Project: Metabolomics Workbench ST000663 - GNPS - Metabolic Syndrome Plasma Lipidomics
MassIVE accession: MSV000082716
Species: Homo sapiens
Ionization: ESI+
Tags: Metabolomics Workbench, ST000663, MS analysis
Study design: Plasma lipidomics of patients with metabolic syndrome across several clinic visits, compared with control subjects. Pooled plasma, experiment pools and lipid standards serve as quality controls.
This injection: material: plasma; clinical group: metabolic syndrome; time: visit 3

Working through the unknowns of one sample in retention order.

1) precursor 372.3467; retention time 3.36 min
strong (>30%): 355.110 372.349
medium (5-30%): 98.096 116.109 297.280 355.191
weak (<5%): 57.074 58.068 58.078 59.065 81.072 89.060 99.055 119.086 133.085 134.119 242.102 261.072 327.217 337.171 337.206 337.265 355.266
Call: Ion formula probably C22H46NO3+. This scan alone may not settle the call.

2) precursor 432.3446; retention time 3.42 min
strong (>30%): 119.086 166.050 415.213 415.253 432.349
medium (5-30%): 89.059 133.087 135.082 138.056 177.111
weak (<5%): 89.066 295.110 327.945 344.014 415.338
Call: By mass alone: 138.056 C7H8NO2+, 119.086 C9H11+, 89.059 C4H9O2+.

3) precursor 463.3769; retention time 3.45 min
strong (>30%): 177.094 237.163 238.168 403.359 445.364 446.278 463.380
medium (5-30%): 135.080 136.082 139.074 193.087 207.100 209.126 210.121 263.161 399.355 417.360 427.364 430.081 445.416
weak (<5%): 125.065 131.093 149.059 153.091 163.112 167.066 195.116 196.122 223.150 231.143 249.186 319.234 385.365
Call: Ion formula probably C29H51O4+. This scan alone may not settle the call.

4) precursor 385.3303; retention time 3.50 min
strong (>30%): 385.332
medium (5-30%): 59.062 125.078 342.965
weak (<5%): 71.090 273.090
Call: Ion formula probably C23H45O4+. Another ion of the same compound would help confirm this.

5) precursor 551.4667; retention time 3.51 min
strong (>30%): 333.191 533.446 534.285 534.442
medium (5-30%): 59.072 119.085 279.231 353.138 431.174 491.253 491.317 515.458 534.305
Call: Losses from the precursor: NH3 to 534.442. By mass alone: 119.085 C9H11+.

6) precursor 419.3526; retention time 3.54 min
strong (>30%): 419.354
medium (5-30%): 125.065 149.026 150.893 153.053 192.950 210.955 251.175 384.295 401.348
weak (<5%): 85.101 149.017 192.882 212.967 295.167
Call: Ion formula probably C27H47O3+. This scan alone may not settle the call.

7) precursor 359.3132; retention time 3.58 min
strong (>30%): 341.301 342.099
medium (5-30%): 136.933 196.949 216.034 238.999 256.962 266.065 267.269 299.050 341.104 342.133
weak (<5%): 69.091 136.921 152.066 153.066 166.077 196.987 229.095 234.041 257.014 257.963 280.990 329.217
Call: Composition C21H43O4+; not identified further. This scan alone may not settle the call. Some main peaks are unassigned, so the spectrum may be mixed.

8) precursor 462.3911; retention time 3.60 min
strong (>30%): 444.384 [C29H50NO2+ loss of H2O] 462.392 [precursor]
medium (5-30%): 151.076 [C9H11O2+] 167.072 177.093 237.165 [C18H21+] 341.012 427.356 [C29H47O2+ loss of H2O + NH3] 429.077 445.125 445.368 [C29H49O3+ loss of NH3]
weak (<5%): 105.071 119.084 121.065 131.087 135.081 [C9H11O+] 149.045 150.087 150.094 157.102 165.094 178.083 195.103 203.103 207.111 209.126 307.309 313.998 324.986 341.038 399.360 417.377 433.357 433.379 445.259 445.277
Call: Ion formula probably C29H52NO3+. This scan alone may not settle the call. Confidence 0.74.

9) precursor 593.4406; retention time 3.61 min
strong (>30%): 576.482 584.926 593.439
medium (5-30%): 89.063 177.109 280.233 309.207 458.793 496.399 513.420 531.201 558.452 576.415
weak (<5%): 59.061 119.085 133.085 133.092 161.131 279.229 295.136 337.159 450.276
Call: Losses from the precursor: NH3 to 576.415. By mass alone: 119.085 C9H11+.

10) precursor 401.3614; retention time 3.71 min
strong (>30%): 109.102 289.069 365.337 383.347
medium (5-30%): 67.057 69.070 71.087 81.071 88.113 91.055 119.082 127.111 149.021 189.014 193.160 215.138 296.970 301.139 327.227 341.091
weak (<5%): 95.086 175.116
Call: By mass alone: 109.102 C8H13+, 91.055 C7H7+, 88.113 C5H14N+, 81.071 C6H9+, 69.070 C5H9+.

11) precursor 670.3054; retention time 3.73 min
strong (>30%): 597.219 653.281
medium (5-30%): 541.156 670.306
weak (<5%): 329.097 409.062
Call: Losses from the precursor: NH3 to 653.281. Ranked ion formulas (unconfirmed): C32H48NO14+, score 0.66. The first would be C32H44O14 as [M+NH4]+. If C32H48NO14+: main product ions: 653.281 C32H45O14+, 597.219 C28H37O14+, 541.156 C24H29O14+.

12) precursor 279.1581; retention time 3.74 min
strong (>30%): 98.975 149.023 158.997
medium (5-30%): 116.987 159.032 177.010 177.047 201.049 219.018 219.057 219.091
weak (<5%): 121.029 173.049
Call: Reads as calcium adduct ion (CaC10H27N2O4+). Confidence 0.73.

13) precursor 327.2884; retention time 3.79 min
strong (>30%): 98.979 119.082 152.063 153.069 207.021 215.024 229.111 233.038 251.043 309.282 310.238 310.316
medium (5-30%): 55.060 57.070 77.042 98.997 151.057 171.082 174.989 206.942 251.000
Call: Ion formula probably C20H39O3+. The call may need more than this one scan.

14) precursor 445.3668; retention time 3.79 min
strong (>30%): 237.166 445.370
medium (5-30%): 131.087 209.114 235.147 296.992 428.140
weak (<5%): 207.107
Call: Ion formula probably C29H49O3+. This scan alone may not settle the call.

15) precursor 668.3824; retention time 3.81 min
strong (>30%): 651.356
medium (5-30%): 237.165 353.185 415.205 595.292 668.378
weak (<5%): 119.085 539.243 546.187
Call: Losses from the precursor: NH3 to 651.356. Ranked ion formulas (unconfirmed): C44H50N3O3+, score 0.21.

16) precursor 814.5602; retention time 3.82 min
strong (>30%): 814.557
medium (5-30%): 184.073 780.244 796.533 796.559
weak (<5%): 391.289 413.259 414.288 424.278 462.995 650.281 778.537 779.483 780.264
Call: Composition C44H81NO10P+; not identified further. This scan alone may not settle the call.
